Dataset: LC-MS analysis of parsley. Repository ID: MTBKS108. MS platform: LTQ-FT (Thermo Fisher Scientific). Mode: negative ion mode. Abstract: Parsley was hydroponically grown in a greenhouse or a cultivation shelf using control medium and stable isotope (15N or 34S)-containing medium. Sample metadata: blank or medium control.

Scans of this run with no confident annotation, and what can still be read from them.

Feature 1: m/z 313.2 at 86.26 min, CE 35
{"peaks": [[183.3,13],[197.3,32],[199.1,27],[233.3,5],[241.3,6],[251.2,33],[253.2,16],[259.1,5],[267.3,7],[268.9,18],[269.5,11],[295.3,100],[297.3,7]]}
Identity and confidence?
Ion formula probably C18H33O4-. This scan alone may not settle the call.

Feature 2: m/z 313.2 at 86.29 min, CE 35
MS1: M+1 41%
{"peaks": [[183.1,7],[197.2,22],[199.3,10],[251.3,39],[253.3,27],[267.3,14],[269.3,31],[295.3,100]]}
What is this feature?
Ion formula probably C18H33O4-. This scan alone may not settle the call.

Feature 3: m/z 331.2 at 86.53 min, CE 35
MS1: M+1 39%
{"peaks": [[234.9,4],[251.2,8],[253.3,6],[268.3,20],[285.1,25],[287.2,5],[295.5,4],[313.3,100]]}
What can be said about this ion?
Ion formula probably C18H35O5-. This ion alone may not settle the call.

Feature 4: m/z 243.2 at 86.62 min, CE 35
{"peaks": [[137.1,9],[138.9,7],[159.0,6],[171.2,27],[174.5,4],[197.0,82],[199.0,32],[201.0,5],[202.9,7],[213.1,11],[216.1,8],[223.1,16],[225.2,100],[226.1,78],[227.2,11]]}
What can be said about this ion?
Ion formula probably C14H27O3-. This scan alone may not settle the call.

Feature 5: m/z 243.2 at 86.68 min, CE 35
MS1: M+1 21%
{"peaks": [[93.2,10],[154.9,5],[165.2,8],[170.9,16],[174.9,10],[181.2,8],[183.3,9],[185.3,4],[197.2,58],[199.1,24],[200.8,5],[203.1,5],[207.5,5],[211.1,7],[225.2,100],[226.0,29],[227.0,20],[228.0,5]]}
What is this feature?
Ion formula probably C14H27O3-. This scan alone may not settle the call.

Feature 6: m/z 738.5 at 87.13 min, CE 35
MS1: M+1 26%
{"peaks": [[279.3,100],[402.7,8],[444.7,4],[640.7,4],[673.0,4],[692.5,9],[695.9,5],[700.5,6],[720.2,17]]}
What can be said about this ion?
Composition C41H73NO8P-; not identified further. This scan alone may not settle the call.

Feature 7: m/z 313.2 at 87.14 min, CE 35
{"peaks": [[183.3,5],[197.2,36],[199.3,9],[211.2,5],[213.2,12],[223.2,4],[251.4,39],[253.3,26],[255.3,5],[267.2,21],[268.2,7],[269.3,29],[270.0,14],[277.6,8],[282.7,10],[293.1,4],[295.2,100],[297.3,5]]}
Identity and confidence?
Ion formula probably C18H33O4-. This spectrum alone may not be enough to confirm it.

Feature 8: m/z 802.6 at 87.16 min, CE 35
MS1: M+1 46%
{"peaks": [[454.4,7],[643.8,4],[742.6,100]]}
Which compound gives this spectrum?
Ion formula probably C43H81NO10P-. This spectrum alone may not be enough to confirm it. (p = 0.70)

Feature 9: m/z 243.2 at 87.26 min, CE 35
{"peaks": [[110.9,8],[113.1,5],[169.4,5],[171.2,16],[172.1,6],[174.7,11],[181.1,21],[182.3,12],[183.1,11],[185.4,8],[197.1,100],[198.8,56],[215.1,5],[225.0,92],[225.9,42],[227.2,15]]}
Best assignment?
Ion formula probably C14H27O3-. This scan alone may not settle the call.

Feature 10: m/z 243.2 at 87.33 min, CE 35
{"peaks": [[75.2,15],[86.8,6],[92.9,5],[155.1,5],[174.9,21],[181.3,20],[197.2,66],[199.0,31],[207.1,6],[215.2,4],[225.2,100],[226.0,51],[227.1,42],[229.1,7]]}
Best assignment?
Ion formula probably C14H27O3-. This scan alone may not settle the call.

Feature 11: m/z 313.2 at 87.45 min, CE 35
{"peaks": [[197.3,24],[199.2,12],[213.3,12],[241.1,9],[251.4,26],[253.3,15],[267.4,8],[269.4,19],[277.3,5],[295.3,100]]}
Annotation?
Ion formula probably C18H33O4-. This ion alone may not settle the call.

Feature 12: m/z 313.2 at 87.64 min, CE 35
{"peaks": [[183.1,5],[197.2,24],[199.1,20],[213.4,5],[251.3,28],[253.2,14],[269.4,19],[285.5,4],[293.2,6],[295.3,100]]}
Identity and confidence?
Ion formula probably C18H33O4-. This ion alone may not settle the call.

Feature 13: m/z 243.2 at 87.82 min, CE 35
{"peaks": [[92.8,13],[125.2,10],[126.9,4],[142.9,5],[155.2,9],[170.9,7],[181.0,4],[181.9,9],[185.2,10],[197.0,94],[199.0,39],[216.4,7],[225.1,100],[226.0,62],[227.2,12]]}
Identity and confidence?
Ion formula probably C14H27O3-. This scan alone may not settle the call.

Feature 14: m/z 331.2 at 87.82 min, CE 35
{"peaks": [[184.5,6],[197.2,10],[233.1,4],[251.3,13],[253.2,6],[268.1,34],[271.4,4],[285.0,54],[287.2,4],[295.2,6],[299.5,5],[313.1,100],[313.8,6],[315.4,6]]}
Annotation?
Ion formula probably C18H35O5-. This ion alone may not settle the call.

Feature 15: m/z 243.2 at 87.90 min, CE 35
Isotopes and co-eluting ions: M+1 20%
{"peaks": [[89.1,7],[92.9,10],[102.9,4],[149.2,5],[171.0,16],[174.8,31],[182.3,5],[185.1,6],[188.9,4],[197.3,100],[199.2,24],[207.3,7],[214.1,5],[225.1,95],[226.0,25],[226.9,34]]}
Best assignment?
Composition C14H27O3-; not identified further. This scan alone may not settle the call.

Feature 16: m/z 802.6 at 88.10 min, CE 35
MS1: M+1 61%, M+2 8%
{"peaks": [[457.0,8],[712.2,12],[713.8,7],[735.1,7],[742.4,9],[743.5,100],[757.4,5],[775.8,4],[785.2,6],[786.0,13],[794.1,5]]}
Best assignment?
Ion formula probably C43H81NO10P-. This spectrum alone may not be enough to confirm it. (p = 0.64)

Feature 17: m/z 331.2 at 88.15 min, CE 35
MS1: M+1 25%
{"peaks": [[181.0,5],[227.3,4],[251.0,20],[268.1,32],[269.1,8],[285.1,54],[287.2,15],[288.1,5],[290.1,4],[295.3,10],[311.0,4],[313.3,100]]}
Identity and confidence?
Ion formula probably C18H35O5-. This ion alone may not settle the call.

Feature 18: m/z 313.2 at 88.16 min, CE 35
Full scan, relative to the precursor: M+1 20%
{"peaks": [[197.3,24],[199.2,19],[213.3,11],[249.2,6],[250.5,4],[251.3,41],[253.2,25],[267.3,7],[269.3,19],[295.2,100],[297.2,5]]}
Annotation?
Ion formula probably C18H33O4-. This scan alone may not settle the call.

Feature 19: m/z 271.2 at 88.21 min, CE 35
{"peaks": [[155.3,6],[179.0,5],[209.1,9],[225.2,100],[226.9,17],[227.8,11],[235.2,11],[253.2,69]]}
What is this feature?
Ion formula probably C16H31O3-. This spectrum alone may not be enough to confirm it.

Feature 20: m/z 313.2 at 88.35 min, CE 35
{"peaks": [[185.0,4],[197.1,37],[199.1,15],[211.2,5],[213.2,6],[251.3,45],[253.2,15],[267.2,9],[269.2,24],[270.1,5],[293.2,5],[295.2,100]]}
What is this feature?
Ion formula probably C18H33O4-. This scan alone may not settle the call.

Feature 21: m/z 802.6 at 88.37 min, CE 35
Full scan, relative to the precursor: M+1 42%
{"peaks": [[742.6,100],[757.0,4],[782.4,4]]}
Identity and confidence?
Ion formula probably C43H81NO10P-. This spectrum alone may not be enough to confirm it.

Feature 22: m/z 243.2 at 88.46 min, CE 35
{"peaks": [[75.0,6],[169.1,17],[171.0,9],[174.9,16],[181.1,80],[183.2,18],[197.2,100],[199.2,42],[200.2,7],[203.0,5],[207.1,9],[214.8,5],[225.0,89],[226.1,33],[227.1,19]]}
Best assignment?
Ion formula probably C14H27O3-. This scan alone may not settle the call.

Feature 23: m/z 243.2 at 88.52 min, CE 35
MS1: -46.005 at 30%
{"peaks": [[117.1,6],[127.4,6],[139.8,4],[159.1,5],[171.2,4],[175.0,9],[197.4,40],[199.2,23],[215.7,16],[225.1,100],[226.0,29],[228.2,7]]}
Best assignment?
Ion formula probably C14H27O3-. This scan alone may not settle the call.

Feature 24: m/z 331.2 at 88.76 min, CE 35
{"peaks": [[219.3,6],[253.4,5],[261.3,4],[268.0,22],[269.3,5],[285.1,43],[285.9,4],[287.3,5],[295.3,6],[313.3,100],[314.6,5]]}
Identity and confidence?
Ion formula probably C18H35O5-. This ion alone may not settle the call.

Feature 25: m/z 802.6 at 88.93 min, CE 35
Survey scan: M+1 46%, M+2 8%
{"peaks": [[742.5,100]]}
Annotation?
Ion formula probably C43H81NO10P-. This spectrum alone may not be enough to confirm it.
